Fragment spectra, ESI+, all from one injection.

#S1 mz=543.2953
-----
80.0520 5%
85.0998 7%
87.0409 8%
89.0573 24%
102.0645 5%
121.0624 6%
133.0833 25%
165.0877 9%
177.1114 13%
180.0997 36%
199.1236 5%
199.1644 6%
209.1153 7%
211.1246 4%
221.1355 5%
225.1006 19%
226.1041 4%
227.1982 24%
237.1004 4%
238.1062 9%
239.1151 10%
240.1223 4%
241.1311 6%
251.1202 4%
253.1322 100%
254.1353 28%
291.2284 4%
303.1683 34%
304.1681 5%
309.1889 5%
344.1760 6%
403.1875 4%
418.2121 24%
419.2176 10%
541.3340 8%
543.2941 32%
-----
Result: Fragments with one fitting formula: 89.0573 C4H9O2+, 85.0998 C6H13+. Possible markers: 89.0573 (polyethylene glycol unit). No confident formula. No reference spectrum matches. Eluted at 6.1 min.

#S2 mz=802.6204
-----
161.1285 3%
195.1343 3%
215.1778 4%
243.2088 4%
247.1635 4%
339.2664 5% (C24H35O+)
357.2268 3%
357.2783 100% (C24H37O2+)
358.2813 27%
359.2817 8%
375.2906 10%
376.2941 4%
395.2233 3%
410.3260 35% (C24H44NO4+)
411.1981 6% (C21H31O8+)
411.3276 14%
413.2372 4%
415.2807 57% (C26H39O4+)
416.2869 8%
431.2404 3%
433.2918 14% (C26H41O5+)
467.2673 3%
608.9196 4%
785.5905 6% (C48H81O8+)
786.5876 3%
799.3763 4%
-----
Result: Ion formula probably C48H84NO8+. Another ion of the same compound would help confirm this. Eluted at 5.3 min.

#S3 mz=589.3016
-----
124.0753 4%
180.0998 35% (C10H14NO2+)
181.1026 4%
227.1978 4% (C14H27O2+)
271.1436 6%
297.1220 4%
299.1377 100%
300.1411 18%
301.1531 53%
302.1564 9%
303.1680 57% (C17H23N2O3+)
304.1713 10%
464.2161 11%
465.2209 4%
466.2335 6%
589.3020 20% (C33H41N4O6+ precursor)
-----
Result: [M+H]+ of C33H40N4O6; a weak lead is C=CC1=C(C)C(Cc2[nH]c(Cc3[nH]c(C=C4NC(=O)C(C)=C4CC)c(C)c3CCC(=O)O)c(CCC(=O)O)c2C)NC1=O or something close to it. Class: Tetrapyrroles and derivatives. Eluted at 6.0 min.

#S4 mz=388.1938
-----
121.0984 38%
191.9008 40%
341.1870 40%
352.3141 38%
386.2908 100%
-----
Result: Ion formula probably C21H27N2O5+. What was isolated is the M+1 isotope of that ion. Eluted at 10.2 min.

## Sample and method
Organism or sample type: Homo sapiens
Acquired on: maXis
Study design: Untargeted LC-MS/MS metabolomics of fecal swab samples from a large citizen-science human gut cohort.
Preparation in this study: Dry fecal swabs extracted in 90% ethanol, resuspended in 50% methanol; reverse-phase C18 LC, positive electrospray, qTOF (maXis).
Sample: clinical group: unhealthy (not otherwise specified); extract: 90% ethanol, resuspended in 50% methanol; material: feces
Project: AmericanGut3K dataset
Keywords: Fecal
Accession: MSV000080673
